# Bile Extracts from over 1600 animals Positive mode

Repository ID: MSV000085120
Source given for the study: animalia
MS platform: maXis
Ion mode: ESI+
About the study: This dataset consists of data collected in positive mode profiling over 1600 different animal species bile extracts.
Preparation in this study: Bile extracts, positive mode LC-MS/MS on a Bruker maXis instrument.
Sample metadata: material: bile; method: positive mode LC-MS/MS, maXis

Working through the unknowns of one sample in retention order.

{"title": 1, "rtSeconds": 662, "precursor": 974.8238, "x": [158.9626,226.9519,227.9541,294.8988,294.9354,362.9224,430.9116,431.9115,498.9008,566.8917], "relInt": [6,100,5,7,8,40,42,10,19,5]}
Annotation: Best ion formula, uncertain: C63H108NO6+. This scan alone may not settle the call. Some main peaks are unassigned, so the spectrum may be mixed.

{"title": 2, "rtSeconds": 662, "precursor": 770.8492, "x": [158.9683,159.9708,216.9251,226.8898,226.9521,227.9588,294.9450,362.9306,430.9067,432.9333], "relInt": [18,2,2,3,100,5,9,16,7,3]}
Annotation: Likely salt cluster ion: C11H7O18F6Na10+. Estimated probability 0.90.

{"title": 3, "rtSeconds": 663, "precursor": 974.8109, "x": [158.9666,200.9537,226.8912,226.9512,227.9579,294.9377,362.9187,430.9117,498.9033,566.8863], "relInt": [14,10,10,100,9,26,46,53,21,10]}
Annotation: Best ion formula, uncertain: C63H108NO6+. This scan alone may not settle the call. Some main peaks are unassigned, so the spectrum may be mixed.

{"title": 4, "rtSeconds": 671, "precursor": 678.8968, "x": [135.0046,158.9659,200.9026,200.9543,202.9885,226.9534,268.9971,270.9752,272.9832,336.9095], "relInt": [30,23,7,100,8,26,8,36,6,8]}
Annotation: Reads as inorganic or metal-containing ion. Estimated probability 0.80.

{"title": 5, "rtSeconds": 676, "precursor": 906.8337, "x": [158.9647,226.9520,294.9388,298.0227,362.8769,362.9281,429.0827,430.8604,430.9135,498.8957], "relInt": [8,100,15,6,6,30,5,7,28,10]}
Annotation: Likely salt cluster ion: C13H9O22F6Na12+. This scan alone may not settle the call. Estimated probability 0.73.

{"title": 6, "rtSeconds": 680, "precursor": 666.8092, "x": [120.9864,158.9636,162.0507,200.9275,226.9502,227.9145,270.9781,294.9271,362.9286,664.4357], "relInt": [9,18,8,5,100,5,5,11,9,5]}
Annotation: Reads as inorganic or metal-containing ion. This scan alone may not settle the call. Estimated probability 0.77.

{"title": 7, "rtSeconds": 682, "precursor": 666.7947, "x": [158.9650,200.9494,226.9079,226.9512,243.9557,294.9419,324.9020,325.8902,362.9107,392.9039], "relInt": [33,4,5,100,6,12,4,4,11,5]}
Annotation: Reads as inorganic or metal-containing ion. This scan alone may not settle the call. Estimated probability 0.75.

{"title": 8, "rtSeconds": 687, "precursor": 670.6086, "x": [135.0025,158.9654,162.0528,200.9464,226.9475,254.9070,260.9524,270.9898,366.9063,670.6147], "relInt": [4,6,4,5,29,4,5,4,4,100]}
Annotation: Reads as inorganic or metal-containing ion. This scan alone may not settle the call. Estimated probability 0.78.

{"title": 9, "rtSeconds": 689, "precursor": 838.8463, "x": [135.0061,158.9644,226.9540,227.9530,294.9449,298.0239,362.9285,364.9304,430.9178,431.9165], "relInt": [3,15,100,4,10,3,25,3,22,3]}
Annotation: Likely salt cluster ion: C12H8O20F6Na11+. Estimated probability 0.89.

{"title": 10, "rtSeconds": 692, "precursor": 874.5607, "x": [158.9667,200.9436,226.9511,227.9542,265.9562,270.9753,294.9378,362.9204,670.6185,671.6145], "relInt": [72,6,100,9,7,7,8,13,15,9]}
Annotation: Best ion formula, uncertain: C47H82NNaO10P+. Another ion of the same compound would help confirm this. Some main peaks are unassigned, so the spectrum may be mixed.

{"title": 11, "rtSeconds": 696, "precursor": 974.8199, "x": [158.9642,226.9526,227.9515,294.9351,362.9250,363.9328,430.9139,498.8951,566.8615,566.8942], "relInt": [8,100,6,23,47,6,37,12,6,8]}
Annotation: Best ion formula, uncertain: C63H108NO6+. This scan alone may not settle the call. Some main peaks are unassigned, so the spectrum may be mixed.

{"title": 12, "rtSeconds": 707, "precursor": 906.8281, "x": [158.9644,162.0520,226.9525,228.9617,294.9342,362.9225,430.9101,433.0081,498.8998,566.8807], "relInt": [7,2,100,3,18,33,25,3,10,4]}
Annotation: Likely salt cluster ion: C13H13O26Na14+. This scan alone may not settle the call. Estimated probability 0.88.

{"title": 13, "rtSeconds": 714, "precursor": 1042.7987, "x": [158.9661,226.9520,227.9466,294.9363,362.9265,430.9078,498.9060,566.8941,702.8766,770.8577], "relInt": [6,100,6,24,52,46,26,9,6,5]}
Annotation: Likely salt cluster ion: C15H13O28F3Na15+. Estimated probability 0.95.

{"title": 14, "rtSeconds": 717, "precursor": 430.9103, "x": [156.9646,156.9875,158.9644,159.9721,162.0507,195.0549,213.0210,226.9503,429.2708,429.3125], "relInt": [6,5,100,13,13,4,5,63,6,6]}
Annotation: Reads as inorganic or metal-containing ion. Estimated probability 0.80.

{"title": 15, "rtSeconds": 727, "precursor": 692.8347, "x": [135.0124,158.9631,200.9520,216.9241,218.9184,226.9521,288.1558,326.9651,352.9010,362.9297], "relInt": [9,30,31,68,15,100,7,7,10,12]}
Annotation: Reads as inorganic or metal-containing ion. Estimated probability 0.80.
